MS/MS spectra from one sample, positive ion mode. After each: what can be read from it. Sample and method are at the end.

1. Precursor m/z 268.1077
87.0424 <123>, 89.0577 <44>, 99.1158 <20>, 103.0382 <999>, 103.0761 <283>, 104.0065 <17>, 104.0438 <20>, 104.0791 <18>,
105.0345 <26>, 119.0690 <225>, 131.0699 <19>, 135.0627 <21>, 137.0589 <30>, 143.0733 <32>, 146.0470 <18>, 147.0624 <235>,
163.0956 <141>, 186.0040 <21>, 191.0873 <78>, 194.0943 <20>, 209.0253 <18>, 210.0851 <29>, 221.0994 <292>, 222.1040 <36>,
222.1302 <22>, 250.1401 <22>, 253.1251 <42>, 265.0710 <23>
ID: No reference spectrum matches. Tentative formulas, best first: C15H14N3O2+ (48% of fragment height). The first would be C15H13N3O2 as [M+H]+. Low-mass fragments fit 103.0761 C5H11O2+. Observed at 109 s.

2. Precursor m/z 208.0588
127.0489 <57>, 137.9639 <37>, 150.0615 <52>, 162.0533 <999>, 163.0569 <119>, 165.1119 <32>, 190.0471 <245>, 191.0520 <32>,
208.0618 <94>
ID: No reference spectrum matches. No formula scored well. Mass differences fit H2O to 190.0471, CH2O2 to 162.0533. Observed at 123 s.

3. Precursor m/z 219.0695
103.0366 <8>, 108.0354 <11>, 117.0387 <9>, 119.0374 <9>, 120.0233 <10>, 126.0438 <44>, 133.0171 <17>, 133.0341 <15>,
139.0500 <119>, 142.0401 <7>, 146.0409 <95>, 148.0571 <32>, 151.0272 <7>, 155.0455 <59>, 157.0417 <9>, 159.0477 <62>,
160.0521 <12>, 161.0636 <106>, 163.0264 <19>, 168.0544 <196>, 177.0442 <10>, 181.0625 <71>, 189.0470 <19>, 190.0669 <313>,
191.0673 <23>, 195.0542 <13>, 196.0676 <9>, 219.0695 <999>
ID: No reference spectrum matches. No formula scored well. Mass differences fit C2H4O2 to 159.0477. Observed at 152 s.

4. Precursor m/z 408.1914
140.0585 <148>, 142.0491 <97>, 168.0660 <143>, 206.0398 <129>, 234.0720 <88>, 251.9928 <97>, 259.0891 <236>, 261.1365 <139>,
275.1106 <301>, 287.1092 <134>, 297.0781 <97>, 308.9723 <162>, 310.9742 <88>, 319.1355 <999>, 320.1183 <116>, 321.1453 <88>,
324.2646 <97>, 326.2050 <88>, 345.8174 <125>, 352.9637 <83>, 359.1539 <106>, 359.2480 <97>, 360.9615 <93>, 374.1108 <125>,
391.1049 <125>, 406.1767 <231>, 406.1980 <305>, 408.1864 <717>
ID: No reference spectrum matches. No formula scored well. Low-mass fragments fit 168.0660 C8H10NO3+, 142.0491 C6H8NO3+. Observed at 148 s.

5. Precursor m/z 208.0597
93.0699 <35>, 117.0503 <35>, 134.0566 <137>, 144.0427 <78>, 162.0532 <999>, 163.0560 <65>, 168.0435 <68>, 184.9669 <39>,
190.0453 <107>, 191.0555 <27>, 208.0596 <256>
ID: The ion is C10H10NO4+. A better scan would help confirm this. Observed at 124 s.

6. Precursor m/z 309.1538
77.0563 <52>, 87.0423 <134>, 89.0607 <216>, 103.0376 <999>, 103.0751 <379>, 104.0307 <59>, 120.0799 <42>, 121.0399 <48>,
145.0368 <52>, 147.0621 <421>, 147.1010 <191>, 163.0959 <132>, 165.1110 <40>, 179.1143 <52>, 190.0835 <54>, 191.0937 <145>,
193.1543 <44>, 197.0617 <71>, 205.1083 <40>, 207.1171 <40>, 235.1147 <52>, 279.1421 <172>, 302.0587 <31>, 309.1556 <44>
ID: Best ion formula, uncertain: C13H25O8+. A better scan would help confirm this. Observed at 142 s.

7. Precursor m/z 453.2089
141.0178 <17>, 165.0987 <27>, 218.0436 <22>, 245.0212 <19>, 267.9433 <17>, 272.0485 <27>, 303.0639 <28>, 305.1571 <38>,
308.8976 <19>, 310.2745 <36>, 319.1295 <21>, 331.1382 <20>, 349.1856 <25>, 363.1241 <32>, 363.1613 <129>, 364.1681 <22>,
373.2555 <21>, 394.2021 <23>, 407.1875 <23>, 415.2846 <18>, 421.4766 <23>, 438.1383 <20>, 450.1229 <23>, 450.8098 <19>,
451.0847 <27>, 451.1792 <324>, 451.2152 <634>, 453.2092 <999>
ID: The ion is C18H38KO10+. Another ion of the same compound would help confirm this. Observed at 156 s.

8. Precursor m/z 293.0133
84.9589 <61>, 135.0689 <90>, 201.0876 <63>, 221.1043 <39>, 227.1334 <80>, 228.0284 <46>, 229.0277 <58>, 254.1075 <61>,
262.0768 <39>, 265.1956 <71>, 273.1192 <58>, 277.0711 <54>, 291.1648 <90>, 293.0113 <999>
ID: Best ion formula, uncertain: C9H10N4NaO2S2+. A better scan would help confirm this. Observed at 148 s.

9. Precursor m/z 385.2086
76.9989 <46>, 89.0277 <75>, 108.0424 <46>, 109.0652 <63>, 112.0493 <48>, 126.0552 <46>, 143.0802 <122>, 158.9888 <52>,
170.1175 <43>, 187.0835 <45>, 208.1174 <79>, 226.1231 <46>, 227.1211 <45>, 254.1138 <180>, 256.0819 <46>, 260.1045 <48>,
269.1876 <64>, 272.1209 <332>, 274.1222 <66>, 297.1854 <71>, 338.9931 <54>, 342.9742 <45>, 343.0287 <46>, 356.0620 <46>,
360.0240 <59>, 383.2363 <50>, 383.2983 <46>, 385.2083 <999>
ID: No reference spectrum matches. No formula scored well. Low-mass fragments fit 170.1175 C9H16NO2+, 126.0552 C6H8NO2+, 109.0652 C7H9O+. Observed at 134 s.

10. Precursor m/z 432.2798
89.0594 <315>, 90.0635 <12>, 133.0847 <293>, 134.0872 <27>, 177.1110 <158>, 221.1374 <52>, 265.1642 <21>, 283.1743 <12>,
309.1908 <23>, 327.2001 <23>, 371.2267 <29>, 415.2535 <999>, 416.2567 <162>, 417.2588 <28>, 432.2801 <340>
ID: Likely Nonaethylene glycol, OCCOCCOCCOCCOCCOCCOCCOCCOCCO (C18H38O10, [M+NH4]+). Likely class: Organooxygen compounds. Observed at 156 s.
Candidates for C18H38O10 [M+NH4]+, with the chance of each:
- Nonaethylene glycol, OCCOCCOCCOCCOCCOCCOCCOCCOCCO 87%
- something else 13%
Peak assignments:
- 89.0594 C4H9O2+
- 133.0847 C6H13O3+
- 177.1110 C8H17O4+
- 221.1374 C10H21O5+
- 415.2535 C18H39O10+ (loss of NH3)
- 432.2801 C18H42NO10+ precursor

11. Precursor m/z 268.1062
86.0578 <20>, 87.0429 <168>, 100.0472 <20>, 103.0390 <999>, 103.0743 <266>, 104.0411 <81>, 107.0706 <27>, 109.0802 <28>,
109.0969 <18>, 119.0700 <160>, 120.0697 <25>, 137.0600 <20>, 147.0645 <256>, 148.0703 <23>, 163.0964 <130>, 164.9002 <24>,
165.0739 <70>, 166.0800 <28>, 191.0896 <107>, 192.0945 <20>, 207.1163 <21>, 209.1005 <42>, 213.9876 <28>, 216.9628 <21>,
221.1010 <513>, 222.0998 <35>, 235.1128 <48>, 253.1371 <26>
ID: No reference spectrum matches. No formula scored well. Low-mass fragments fit 119.0700 C5H11O3+, 103.0390 C4H7O3+, 87.0429 C4H7O2+. Observed at 111 s.

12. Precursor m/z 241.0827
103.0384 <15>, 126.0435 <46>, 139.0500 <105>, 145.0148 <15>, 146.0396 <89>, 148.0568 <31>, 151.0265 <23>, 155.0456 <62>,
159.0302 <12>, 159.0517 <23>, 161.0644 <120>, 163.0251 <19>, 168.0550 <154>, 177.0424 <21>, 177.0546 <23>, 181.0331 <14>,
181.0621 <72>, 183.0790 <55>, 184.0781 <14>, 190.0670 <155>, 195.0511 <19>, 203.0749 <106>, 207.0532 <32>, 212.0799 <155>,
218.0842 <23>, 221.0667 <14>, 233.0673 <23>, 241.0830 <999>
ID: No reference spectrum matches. No formula scored well. Mass differences fit C2H4O2 to 181.0621. Low-mass fragments fit 168.0550 C10H6N3+, 139.0500 C6H7N2O2+, 103.0384 C4H7O3+. Observed at 159 s.

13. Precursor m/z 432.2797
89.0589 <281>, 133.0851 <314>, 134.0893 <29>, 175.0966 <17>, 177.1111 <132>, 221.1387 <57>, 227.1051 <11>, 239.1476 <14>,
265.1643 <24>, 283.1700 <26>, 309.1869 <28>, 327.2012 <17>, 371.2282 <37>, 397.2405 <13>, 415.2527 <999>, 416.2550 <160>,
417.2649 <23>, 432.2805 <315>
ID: Likely Nonaethylene glycol, OCCOCCOCCOCCOCCOCCOCCOCCOCCO (C18H38O10, [M+NH4]+). Likely class: Organooxygen compounds. Observed at 155 s.
Candidates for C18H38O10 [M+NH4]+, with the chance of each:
- Nonaethylene glycol, OCCOCCOCCOCCOCCOCCOCCOCCOCCO 87%
- something else 13%
Peak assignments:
- 89.0589 C4H9O2+
- 133.0851 C6H13O3+
- 177.1111 C8H17O4+
- 221.1387 C10H21O5+
- 415.2527 C18H39O10+ (loss of NH3)
- 432.2805 C18H42NO10+ precursor

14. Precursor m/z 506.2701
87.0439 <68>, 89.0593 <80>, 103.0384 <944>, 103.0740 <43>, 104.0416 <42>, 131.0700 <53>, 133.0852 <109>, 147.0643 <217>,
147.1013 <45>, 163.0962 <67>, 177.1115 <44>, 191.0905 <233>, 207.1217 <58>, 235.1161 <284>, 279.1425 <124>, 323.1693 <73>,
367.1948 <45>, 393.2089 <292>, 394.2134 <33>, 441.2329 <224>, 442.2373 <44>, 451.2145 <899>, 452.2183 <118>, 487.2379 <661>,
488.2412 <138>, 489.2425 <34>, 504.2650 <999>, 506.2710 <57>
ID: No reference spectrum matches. No formula scored well. Low-mass fragments fit 103.0384 C4H7O3+, 89.0593 C4H9O2+, 87.0439 C4H7O2+. Observed at 165 s.

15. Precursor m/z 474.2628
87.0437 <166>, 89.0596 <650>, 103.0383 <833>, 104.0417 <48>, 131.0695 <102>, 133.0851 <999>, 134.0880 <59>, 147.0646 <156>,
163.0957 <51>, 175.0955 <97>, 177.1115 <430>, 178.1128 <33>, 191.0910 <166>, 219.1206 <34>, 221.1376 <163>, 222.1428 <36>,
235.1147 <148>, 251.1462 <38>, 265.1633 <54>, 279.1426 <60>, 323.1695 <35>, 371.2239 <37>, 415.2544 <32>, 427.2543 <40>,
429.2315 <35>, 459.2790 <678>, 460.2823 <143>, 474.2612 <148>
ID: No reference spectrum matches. No formula scored well. Low-mass fragments fit 103.0383 C4H7O3+, 89.0596 C4H9O2+, 87.0437 C4H7O2+. Commonly read as 89.0596 (polyethylene glycol unit), though other structures fit. Observed at 164 s.

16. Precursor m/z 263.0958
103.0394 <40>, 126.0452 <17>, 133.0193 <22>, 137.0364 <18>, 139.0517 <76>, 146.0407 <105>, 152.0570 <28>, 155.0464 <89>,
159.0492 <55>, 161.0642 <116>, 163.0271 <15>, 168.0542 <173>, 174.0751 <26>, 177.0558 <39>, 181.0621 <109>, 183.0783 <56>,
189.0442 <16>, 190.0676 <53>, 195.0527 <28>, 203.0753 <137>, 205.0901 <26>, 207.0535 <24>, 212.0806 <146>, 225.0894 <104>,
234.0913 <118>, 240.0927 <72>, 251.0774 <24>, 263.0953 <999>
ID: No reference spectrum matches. No formula scored well. Mass differences fit C2H4O2 to 203.0753. Low-mass fragments fit 103.0394 C4H7O3+. Observed at 166 s.

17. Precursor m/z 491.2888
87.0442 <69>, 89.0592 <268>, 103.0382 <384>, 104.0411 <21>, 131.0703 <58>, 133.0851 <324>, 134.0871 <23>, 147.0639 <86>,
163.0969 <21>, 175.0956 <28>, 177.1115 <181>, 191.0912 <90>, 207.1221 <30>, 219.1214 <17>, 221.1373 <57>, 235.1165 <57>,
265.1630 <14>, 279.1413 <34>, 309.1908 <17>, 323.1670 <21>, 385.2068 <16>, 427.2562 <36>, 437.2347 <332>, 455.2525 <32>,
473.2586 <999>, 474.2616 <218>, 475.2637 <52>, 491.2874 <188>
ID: Best ion formula, uncertain: C28H44O5P+. This spectrum alone may not be enough to confirm it. Observed at 163 s.

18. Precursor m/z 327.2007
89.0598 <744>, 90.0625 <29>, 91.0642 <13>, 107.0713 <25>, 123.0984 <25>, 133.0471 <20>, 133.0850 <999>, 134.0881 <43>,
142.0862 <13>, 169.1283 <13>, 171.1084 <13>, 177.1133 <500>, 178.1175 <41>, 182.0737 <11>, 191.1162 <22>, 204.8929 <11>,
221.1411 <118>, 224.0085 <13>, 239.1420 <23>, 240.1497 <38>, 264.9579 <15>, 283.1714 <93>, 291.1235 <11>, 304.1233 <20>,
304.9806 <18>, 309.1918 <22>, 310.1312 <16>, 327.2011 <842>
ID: C14H30O8, seen as [M+H]+; assigned to heptaethylene glycol, OCCOCCOCCOCCOCCOCCOCCO. Likely class: Organooxygen compounds. A better scan would help confirm this. Observed at 139 s.
Candidates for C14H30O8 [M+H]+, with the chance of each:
- heptaethylene glycol, OCCOCCOCCOCCOCCOCCOCCO 92%
- something else 8%
Peak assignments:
- 89.0598 C4H9O2+
- 133.0850 C6H13O3+
- 327.2011 C14H31O8+ precursor

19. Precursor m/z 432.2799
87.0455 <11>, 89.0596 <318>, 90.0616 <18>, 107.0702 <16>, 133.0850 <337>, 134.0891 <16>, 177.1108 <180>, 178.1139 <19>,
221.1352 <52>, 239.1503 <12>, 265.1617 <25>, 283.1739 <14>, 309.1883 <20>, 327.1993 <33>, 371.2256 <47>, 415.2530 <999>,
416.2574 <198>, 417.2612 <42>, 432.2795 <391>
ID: Likely Nonaethylene glycol, OCCOCCOCCOCCOCCOCCOCCOCCOCCO (C18H38O10, [M+NH4]+). Likely class: Organooxygen compounds. Observed at 155 s.
Candidates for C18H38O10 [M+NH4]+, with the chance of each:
- Nonaethylene glycol, OCCOCCOCCOCCOCCOCCOCCOCCOCCO 87%
- something else 13%
Peak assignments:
- 89.0596 C4H9O2+
- 133.0850 C6H13O3+
- 177.1108 C8H17O4+
- 371.2256 C16H35O9+ (loss of C2H7NO)
- 415.2530 C18H39O10+ (loss of NH3)
- 432.2795 C18H42NO10+ precursor

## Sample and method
Species: Homo sapiens
Acquired on: maXis impact HD
Material: stool (fecal swab)
Method: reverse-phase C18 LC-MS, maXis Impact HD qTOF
Extract: 90% ethanol-water
Data set: American Gut Phase 1 - Metabolomics
